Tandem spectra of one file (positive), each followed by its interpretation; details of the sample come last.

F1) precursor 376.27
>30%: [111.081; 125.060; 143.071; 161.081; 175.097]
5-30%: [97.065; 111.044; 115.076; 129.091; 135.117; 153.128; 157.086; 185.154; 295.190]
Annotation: Low-mass fragments fit 143.071 C7H11O3+, 125.060 C7H9O2+, 111.081 C7H11O+. No confident formula. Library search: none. It comes off at 10.6 min.

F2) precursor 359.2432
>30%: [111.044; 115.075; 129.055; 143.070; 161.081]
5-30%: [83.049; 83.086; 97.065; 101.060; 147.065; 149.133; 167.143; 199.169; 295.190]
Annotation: Low-mass fragments fit 129.055 C6H9O3+, 115.075 C6H11O2+, 111.044 C6H7O2+. No confident formula. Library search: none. It comes off at 10.6 min.

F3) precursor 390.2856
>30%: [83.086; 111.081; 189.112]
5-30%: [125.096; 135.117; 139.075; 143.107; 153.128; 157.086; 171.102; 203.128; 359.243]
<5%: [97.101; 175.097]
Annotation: Low-mass fragments fit 157.086 C8H13O3+, 111.081 C7H11O+, 83.086 C6H11+. No confident formula. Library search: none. It comes off at 10.7 min.

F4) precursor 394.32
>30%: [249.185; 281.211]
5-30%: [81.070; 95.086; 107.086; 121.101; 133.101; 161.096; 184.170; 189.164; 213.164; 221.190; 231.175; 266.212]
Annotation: Low-mass fragments fit 121.101 C9H13+, 95.086 C7H11+, 81.070 C6H9+. No confident formula. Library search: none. It comes off at 10.8 min.

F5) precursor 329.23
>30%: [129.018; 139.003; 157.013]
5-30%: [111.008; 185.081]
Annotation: Low-mass fragments fit 129.018 C5H5O4+, 111.008 C5H3O3+. No confident formula. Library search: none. It comes off at 10.8 min.

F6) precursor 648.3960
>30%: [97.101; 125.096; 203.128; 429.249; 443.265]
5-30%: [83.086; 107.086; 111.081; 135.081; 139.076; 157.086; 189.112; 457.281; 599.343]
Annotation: Low-mass fragments fit 125.096 C8H13O+, 111.081 C7H11O+, 97.101 C7H13+. No confident formula. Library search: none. It comes off at 10.8 min.

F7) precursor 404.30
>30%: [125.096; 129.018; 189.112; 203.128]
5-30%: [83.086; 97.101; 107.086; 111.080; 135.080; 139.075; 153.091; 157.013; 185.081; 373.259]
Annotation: Low-mass fragments fit 125.096 C8H13O+, 97.101 C7H13+, 83.086 C6H11+. No confident formula. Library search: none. It comes off at 10.9 min.

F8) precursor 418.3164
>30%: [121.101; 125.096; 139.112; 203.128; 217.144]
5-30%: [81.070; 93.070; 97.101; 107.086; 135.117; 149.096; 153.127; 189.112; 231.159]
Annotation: Low-mass fragments fit 139.112 C9H15O+, 125.096 C8H13O+, 121.101 C9H13+. No confident formula. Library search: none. It comes off at 11.0 min.

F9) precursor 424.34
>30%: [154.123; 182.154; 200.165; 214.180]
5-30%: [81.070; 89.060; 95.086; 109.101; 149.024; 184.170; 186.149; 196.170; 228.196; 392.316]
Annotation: Low-mass fragments fit 154.123 C9H16NO+, 109.101 C8H13+, 95.086 C7H11+. No confident formula. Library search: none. It comes off at 11.0 min.

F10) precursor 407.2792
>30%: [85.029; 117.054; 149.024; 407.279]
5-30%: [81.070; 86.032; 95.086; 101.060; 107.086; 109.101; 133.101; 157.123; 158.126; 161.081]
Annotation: Low-mass fragments fit 157.123 C9H17O2+, 117.054 C5H9O3+, 85.029 C4H5O2+. No confident formula. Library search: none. It comes off at 11.1 min.

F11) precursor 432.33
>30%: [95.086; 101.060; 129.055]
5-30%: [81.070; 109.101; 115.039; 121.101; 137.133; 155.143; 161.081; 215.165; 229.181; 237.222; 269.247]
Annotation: Low-mass fragments fit 129.055 C6H9O3+, 101.060 C5H9O2+, 95.086 C7H11+. No confident formula. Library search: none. It comes off at 11.3 min.

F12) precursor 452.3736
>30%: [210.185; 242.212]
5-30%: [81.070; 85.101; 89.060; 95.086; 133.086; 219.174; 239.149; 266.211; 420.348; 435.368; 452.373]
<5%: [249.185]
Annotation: Low-mass fragments fit 133.086 C6H13O3+, 89.060 C4H9O2+, 85.101 C6H13+. Commonly read as 133.086 (polyethylene glycol unit), 89.060 (polyethylene glycol unit), though other structures fit. No confident formula. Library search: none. It comes off at 11.3 min.

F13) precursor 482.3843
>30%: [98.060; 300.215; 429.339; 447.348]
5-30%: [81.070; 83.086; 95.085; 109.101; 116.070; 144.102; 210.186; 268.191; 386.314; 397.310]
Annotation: Low-mass fragments fit 109.101 C8H13+, 98.060 C5H8NO+, 81.070 C6H9+. No confident formula. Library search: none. It comes off at 11.4 min.

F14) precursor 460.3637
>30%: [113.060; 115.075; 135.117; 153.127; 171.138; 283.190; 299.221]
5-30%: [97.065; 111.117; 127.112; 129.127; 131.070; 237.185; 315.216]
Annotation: Low-mass fragments fit 171.138 C10H19O2+, 153.127 C10H17O+, 115.075 C6H11O2+. No confident formula. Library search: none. It comes off at 11.4 min.

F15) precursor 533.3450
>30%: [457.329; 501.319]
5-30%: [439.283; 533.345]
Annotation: No confident formula. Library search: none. It comes off at 11.5 min.

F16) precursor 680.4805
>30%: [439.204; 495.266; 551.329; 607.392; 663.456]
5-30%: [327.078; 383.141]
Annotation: No confident formula. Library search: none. It comes off at 11.5 min.

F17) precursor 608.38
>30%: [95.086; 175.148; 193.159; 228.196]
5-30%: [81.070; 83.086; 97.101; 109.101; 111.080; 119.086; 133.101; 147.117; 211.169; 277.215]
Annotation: Low-mass fragments fit 109.101 C8H13+, 95.086 C7H11+, 83.086 C6H11+. No confident formula. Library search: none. It comes off at 11.6 min.

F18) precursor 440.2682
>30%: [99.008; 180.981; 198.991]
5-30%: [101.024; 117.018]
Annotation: Low-mass fragments fit 117.018 C4H5O4+, 101.024 C4H5O3+, 99.008 C4H3O3+. No confident formula. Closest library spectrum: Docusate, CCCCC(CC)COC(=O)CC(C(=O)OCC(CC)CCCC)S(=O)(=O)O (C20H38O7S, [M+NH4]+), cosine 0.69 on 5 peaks; too weak to name it. It comes off at 11.7 min.

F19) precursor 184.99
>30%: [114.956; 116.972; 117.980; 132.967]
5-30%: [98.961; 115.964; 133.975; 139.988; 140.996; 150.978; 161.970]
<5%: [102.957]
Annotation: Reads as inorganic or metal-containing ion. It comes off at 11.9 min.

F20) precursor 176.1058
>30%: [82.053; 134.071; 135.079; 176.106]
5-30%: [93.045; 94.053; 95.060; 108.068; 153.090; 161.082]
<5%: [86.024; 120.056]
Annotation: Low-mass fragments fit 134.071 C7H8N3+. No confident formula. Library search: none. It comes off at 11.9 min.

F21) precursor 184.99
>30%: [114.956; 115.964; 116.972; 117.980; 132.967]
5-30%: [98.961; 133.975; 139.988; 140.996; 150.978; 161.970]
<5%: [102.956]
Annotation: Reads as inorganic or metal-containing ion. It comes off at 11.9 min.

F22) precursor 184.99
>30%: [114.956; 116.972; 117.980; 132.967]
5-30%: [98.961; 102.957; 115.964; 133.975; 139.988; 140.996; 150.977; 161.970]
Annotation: Reads as inorganic or metal-containing ion. It comes off at 12.0 min.

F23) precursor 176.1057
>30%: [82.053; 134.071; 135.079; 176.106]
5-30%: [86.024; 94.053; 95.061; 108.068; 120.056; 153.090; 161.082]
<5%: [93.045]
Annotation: Low-mass fragments fit 161.082 C8H9N4+, 134.071 C7H8N3+, 120.056 C6H6N3+. No confident formula. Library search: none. It comes off at 12.1 min.

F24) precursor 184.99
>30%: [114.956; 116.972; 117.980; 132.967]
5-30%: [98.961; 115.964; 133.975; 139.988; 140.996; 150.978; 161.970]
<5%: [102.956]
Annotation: Reads as inorganic or metal-containing ion. It comes off at 12.1 min.

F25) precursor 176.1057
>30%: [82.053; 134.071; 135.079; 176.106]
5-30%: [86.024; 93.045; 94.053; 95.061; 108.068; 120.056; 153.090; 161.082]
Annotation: Low-mass fragments fit 134.071 C7H8N3+, 120.056 C6H6N3+. No confident formula. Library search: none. It comes off at 12.2 min.

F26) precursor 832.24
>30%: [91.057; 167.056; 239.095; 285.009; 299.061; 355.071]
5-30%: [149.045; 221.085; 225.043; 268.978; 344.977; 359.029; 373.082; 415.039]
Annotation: Reads as siloxane background ion. It comes off at 12.2 min.

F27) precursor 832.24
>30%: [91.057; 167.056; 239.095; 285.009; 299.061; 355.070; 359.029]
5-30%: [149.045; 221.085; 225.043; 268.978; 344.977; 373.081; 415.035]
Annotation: Reads as siloxane background ion. It comes off at 12.3 min.

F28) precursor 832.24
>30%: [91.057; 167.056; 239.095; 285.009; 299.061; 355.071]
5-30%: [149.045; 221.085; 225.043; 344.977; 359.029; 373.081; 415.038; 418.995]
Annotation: Reads as siloxane background ion. It comes off at 12.4 min.

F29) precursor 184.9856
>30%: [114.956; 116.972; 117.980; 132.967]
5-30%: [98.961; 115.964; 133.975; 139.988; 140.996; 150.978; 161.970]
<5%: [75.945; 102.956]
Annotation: Reads as inorganic or metal-containing ion. It comes off at 12.4 min.

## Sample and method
Source given for the study: environmental samples
Instrument: Q Exactive
Preparation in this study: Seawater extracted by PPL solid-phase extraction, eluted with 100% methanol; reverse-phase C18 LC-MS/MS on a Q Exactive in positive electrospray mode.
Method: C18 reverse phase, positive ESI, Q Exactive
Latitude and longitude as deposited: 34.85 N, 121.40 W
Study: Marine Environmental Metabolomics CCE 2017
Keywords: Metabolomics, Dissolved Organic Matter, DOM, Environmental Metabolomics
